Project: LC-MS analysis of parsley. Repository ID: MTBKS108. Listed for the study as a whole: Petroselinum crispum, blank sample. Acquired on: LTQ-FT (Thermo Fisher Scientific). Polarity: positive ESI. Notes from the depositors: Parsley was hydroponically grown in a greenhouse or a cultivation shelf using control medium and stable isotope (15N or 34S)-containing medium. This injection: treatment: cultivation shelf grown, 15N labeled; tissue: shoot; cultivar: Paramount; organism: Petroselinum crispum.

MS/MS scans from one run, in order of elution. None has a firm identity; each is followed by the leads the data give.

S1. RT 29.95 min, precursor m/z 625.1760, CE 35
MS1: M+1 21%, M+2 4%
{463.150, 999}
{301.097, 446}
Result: The ion is C28H33O16+. A better scan would help confirm this. Some main peaks are unassigned, so the spectrum may be mixed.

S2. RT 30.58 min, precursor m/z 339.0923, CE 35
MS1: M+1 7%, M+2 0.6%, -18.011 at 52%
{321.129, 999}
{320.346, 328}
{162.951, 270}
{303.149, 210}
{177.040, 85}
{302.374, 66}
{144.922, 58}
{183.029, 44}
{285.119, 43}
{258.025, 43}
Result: Best ion formula, uncertain: C12H19O11+. Some main peaks are unassigned, so the spectrum may be mixed.

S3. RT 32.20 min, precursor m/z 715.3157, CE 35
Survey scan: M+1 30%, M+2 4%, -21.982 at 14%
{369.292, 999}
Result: Candidate ion formulas, none certain: C28H52N4O15P+ (score 0.14, explains 70%).

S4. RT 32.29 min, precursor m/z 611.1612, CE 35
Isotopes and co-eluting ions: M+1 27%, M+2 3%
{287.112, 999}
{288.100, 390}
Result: The ion is C27H31O16+. A better scan would help confirm this.
Peak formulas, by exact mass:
287.112 C13H19O7+
288.100 C16H16O5+•
Candidates, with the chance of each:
20% Cyanidin-3-O-sophoroside, [O-]c1cc(-c2[o+]c3cc(O)cc(O)c3cc2OC2OC(CO)C(O)C(O)C2OC2OC(CO)C(O)C(O)C2O)ccc1O as [M+H]+
5% cyanidin 3,7-di-O-glucoside, OCC1OC(Oc2cc3c(O)cc(=[O+]C4OC(CO)C(O)C(O)C4O)cc-3oc2-c2ccc(O)c(O)c2)C(O)C(O)C1O as [M]+
4% kaempferol-3-O-hexoxyl-hexoside, O=c1c(OC2OC(COC3OC(CO)C(O)C(O)C3O)C(O)C(O)C2O)c(-c2ccc(O)cc2)oc2cc(O)cc(O)c12 as [M+H]+
3% Luteolin 7-O-sophoroside, O=c1cc(-c2ccc(O)c(O)c2)oc2cc(OC3OC(CO)C(O)C(O)C3OC3OC(CO)C(O)C(O)C3O)cc(O)c12 as [M+H]+
68% something else

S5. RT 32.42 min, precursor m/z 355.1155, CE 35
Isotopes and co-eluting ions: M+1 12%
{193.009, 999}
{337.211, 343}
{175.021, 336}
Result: Best ion formula, uncertain: C18H20NaO6+.

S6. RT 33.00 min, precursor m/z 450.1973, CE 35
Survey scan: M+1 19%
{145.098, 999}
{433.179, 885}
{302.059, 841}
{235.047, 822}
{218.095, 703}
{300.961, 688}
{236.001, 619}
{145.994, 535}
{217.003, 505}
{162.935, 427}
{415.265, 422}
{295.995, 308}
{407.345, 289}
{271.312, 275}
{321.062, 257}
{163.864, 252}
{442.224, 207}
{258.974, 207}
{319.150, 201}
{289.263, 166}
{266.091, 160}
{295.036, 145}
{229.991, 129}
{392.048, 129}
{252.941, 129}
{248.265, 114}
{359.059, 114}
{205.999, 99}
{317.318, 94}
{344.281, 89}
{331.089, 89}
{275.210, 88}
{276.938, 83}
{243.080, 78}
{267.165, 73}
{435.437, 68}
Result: Unassigned.

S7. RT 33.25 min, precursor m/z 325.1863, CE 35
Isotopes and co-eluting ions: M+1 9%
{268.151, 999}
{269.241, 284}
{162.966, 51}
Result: Candidate ion formulas, none certain: C14H29O8+ (score 0.18, explains 45%).

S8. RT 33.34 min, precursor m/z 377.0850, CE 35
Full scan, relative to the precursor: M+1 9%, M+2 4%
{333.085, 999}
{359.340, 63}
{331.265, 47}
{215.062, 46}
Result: Candidate ion formulas, none certain: C17H12F3N4O3+ (score 0.10, explains 49%).

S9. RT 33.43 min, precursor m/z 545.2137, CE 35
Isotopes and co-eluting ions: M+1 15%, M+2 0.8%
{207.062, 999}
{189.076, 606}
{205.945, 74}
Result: Candidate ion formulas, none certain: C28H37N2O5S2+ (score 0.27, explains 69%).

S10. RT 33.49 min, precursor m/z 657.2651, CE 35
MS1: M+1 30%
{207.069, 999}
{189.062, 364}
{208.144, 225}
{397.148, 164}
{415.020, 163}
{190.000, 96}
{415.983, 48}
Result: Candidate ion formulas, none certain: C25H47N4O12P2+ (score 0.45, explains 88%).

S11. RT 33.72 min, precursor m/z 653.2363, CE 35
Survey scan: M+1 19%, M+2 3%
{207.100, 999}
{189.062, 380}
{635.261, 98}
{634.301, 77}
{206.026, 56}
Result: Candidate ion formulas, none certain: C37H34N4NaO6+ (score 0.29, explains 65%).

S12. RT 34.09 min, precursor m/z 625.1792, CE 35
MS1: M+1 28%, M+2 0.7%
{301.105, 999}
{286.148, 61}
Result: Best ion formula, uncertain: C28H33O16+. A better scan would help confirm this.

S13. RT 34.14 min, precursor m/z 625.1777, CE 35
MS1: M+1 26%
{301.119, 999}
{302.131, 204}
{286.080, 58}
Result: Best ion formula, uncertain: C28H33O16+. A better scan would help confirm this. Some main peaks are unassigned, so the spectrum may be mixed.

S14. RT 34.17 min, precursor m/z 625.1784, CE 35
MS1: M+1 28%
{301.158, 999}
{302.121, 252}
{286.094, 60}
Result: Best ion formula, uncertain: C28H33O16+. A better scan would help confirm this.
Peak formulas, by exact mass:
301.158 C22H21O+

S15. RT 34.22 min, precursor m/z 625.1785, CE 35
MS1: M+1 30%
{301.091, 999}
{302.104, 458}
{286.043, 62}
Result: Best ion formula, uncertain: C28H33O16+. A better scan would help confirm this.
Peak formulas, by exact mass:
301.091 C13H17O8+

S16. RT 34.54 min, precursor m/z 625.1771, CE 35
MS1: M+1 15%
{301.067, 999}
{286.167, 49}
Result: Best ion formula, uncertain: C28H33O16+. A better scan would help confirm this.
